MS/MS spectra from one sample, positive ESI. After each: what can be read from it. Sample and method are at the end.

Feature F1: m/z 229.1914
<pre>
83.0873 | 0.063
100.1124 | 1.000 [C6H14N+]
117.1382 | 0.107 [C6H17N2+]
156.1384 | 0.358 [C9H18NO+]
173.1649 | 0.606 [C9H21N2O+]
174.1670 | 0.048
</pre>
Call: Likely N-[6-(propanoylamino)hexyl]propanamide, CCC(=O)NCCCCCCNC(=O)CC (C12H24N2O2, [M+H]+). Class: Carboxylic acids and derivatives. Confidence 0.74. tR 3.5 min.
Structure candidates for C12H24N2O2 [M+H]+, most likely first: N-[6-(propanoylamino)hexyl]propanamide, CCC(=O)NCCCCCCNC(=O)CC 74%; not listed 26%

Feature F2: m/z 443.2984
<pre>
86.0966 | 0.170 [C5H12N+]
116.0709 | 0.092 [C5H10NO2+]
128.1068 | 0.297 [C7H14NO+]
156.1113 | 0.119
158.0930 | 0.094 [C6H12N3O2+]
175.1178 | 0.361
192.1027 | 0.062 [C11H14NO2+]
220.0975 | 0.085 [C12H14NO3+]
271.1760 | 0.292 [C12H23N4O3+]
443.2985 | 1.000 [precursor]
</pre>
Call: C20H39N6O5+; most likely C20H38N6O5 as [M+H]+. No structure assigned. Class: Polypeptides. Confidence 0.95. tR 3.5 min.

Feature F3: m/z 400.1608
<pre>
122.0965 | 0.093 [C8H12N+]
149.0841 | 0.166 [C9H11NO+•]
150.0907 | 0.306 [C9H12NO+]
164.1075 | 0.252 [C10H14NO+]
178.0859 | 0.224 [C10H12NO2+]
192.1016 | 0.545 [C11H14NO2+]
210.1115 | 0.271 [C11H16NO3+]
220.0969 | 0.413 [C12H14NO3+]
238.1076 | 1.000 [C12H16NO4+]
239.1116 | 0.123
</pre>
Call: C18H26NO9+; most likely C18H25NO9 as [M+H]+. No structure assigned. Confidence 0.82. tR 3.5 min.

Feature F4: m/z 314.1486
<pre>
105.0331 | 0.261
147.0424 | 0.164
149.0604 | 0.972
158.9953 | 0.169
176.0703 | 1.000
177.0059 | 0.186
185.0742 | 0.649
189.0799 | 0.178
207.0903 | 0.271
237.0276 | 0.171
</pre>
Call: Not annotated. tR 3.7 min.

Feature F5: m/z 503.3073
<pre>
133.0858 | 0.054 [C6H13O3+]
145.0275 | 0.113 [C9H5O2+]
177.0546 | 1.000 [C10H9O3+]
178.0585 | 0.076
213.1593 | 0.049
344.1499 | 0.101
</pre>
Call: Best ion formula, uncertain: C22H47O12+. Another ion of the same compound would help confirm this. Confidence 0.63. tR 3.7 min.

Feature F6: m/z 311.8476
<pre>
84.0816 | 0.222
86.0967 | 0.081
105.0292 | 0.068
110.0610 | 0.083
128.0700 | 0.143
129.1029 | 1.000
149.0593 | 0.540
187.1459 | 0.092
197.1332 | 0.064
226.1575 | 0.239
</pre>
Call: By mass alone: 110.0610 C6H8NO+, 86.0967 C5H12N+, 84.0816 C5H10N+. Possible markers: 84.0816 (lysine or pipecolate immonium). tR 3.7 min.

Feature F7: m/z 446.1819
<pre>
121.0656 | 0.175 [C8H9O+]
147.0440 | 1.000 [C9H7O2+]
148.0467 | 0.049
284.1282 | 0.492 [C17H18NO3+]
285.1290 | 0.142
</pre>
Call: [M+H]+ of C23H27NO8; a weak lead is O=C(C=Cc1ccc(OC2OC(CO)C(O)C(O)C2O)cc1)NCCc1ccc(O)cc1 or something close to it. Class: Organooxygen compounds. Confidence 0.52. tR 3.8 min.
Structure candidates for C23H27NO8 [M+H]+, most likely first: O=C(C=Cc1ccc(O)cc1)NCCc1ccc(OC2OC(CO)C(O)C(O)C2O)cc1 30%; O=C(C=Cc1ccc(OC2OC(CO)C(O)C(O)C2O)cc1)NCCc1ccc(O)cc1 30%; not listed 40%

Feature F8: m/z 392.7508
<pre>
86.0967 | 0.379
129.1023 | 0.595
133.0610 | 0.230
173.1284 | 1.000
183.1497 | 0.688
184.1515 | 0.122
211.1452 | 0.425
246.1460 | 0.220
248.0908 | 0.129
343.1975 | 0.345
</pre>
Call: By mass alone: 86.0967 C5H12N+. Possible markers: 86.0967 (leucine or isoleucine immonium). tR 3.7 min.

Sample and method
Source given for the study: food metagenome
Instrument: maXis
Preparation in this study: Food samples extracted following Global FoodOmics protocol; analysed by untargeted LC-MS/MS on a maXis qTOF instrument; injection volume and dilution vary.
Method: dilution 1x
Material: raw green onion
Dataset: GFOP - subsets - Qemistree
MassIVE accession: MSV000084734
